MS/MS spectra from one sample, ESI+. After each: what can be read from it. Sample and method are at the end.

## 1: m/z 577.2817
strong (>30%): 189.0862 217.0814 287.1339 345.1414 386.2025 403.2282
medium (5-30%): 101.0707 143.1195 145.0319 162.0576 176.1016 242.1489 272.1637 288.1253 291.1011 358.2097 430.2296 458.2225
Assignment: Candidate ion formulas, none certain: C32H41N4O4S+ (score 0.08, explains 96%). Small ions: 101.0707 C4H9N2O+. tR 1.0 min.

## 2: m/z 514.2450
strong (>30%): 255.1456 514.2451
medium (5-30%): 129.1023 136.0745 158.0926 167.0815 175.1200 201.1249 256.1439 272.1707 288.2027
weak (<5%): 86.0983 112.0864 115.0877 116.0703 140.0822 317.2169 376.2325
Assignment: Small ions: 116.0703 C5H10NO2+, 115.0877 C5H11N2O+. tR 1.9 min.

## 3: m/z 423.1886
strong (>30%): 120.0805 166.0855 [C9H12NO2+] 167.0820 [C8H11N2O2+] 212.1016 [C9H14N3O3+]
medium (5-30%): 84.0447 [C4H6NO+] 102.0557 [C4H8NO2+] 129.0661 [C5H9N2O2+] 136.0756 [C8H10NO+] 173.0922 [C7H13N2O3+] 173.1295 [C8H17N2O2+] 195.0775 [C9H11N2O3+] 213.0893 [C14H13O2+] 230.1149 231.1129 [C13H15N2O2+] 240.0972 [C10H14N3O4+] 241.0852 [C15H13O3+] 277.1178 [C14H17N2O4+] 405.1747 [C19H25N4O6+ (H2O lost)]
Assignment: Best ion formula, uncertain: C19H27N4O7+. Another ion of the same compound would help confirm this. (p = 0.76). tR 1.4 min.

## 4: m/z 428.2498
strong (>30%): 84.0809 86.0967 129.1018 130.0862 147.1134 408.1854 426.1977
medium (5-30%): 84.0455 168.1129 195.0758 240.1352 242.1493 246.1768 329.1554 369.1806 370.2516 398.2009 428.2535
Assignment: Small ions: 86.0967 C5H12N+, 84.0809 C5H10N+, 84.0455 C4H6NO+. Possible markers: 86.0967 (leucine or isoleucine immonium), 84.0809 (lysine or pipecolate immonium). tR 1.6 min.

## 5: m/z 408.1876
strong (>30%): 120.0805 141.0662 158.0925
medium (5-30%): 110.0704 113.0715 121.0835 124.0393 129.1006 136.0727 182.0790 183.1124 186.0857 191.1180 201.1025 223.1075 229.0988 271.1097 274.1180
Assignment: Small ions: 113.0715 C5H9N2O+. tR 1.1 min.

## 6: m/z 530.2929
strong (>30%): 157.1338 [C8H17N2O+] 185.1282 [C9H17N2O2+] 186.1247 299.1716
medium (5-30%): 86.0967 [C5H12N+] 87.0549 [C3H7N2O+] 133.0603 [C4H9N2O3+] 158.1374 169.0968 [C8H13N2O2+] 187.1266 214.1189 [C9H16N3O3+] 228.1347 [C10H18N3O3+] 232.1281 242.1126 300.1737 353.2190 370.2447 398.2386
Assignment: C22H40N7O8+; most likely C22H39N7O8 as [M+H]+. No structure assigned. This scan alone may not settle the call. (p = 0.71). tR 1.4 min.
Possible structures for C22H39N7O8 [M+H]+ (probability): CCC(C)C(N)C(=O)NCC(=O)NC(C(=O)NC(CC(N)=O)C(=O)NC(CCC(N)=O)C(=O)O)C(C)C 0.10; something else 0.90

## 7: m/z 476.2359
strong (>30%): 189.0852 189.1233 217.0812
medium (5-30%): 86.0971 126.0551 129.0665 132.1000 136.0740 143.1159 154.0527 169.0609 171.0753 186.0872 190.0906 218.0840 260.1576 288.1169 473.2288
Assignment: Candidate ion formulas, none certain: C24H34N3O7+ (score 0.19, explains 93%). Small ions: 86.0971 C5H12N+. Possible markers: 86.0971 (leucine or isoleucine immonium). tR 1.6 min.

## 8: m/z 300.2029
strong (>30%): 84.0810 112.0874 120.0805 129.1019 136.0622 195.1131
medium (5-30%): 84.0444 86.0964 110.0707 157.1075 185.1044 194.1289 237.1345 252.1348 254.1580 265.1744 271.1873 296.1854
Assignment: Small ions: 86.0964 C5H12N+, 84.0810 C5H10N+. Possible markers: 84.0810 (lysine or pipecolate immonium). tR 1.2 min.

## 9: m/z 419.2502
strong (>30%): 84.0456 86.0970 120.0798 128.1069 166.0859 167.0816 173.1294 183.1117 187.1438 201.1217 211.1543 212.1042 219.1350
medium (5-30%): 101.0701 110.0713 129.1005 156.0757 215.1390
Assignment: Small ions: 101.0701 C4H9N2O+, 86.0970 C5H12N+, 84.0456 C4H6NO+. Possible markers: 86.0970 (leucine or isoleucine immonium), 84.0456 (glutamate or glutamine fragment). tR 1.4 min.

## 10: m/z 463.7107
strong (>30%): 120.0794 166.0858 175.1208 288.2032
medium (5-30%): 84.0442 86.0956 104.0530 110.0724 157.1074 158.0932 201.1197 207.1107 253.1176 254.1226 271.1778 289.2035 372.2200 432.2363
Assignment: Small ions: 86.0956 C5H12N+. Possible markers: 86.0956 (leucine or isoleucine immonium). tR 1.3 min.

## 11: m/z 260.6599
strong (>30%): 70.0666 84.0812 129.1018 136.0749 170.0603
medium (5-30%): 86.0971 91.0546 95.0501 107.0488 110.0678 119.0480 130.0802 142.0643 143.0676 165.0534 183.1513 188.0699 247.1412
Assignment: No confident match or formula. tR 1.7 min.

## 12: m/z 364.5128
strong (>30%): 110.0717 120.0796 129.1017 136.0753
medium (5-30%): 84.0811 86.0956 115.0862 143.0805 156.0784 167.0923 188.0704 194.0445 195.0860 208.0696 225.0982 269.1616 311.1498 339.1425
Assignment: Small ions: 115.0862 C5H11N2O+, 86.0956 C5H12N+, 84.0811 C5H10N+. Possible markers: 84.0811 (lysine or pipecolate immonium). tR 1.4 min.

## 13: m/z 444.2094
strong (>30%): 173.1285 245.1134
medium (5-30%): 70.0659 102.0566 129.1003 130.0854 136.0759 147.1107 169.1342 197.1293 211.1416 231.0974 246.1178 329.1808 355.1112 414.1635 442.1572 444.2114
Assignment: Small ions: 147.1107 C6H15N2O2+, 102.0566 C4H8NO2+, 70.0659 C4H8N+. tR 1.3 min.

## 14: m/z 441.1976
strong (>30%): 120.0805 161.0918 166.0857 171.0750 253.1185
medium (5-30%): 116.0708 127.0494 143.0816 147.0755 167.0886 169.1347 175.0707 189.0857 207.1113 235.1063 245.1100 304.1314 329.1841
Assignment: Small ions: 116.0708 C5H10NO2+. tR 1.1 min.

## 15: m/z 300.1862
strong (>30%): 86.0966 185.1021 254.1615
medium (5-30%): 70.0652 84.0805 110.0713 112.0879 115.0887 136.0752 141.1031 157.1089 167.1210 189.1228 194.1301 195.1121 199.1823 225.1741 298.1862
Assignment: Small ions: 86.0966 C5H12N+, 84.0805 C5H10N+, 70.0652 C4H8N+. Possible markers: 86.0966 (leucine or isoleucine immonium). tR 1.7 min.

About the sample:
Source given for the study: food metagenome
Mass spectrometer: maXis
Method: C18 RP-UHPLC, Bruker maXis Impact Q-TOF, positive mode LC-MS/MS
Extract: ethanol
Material: food and beverage
Title: Global Foodomics dataset 3500
Repository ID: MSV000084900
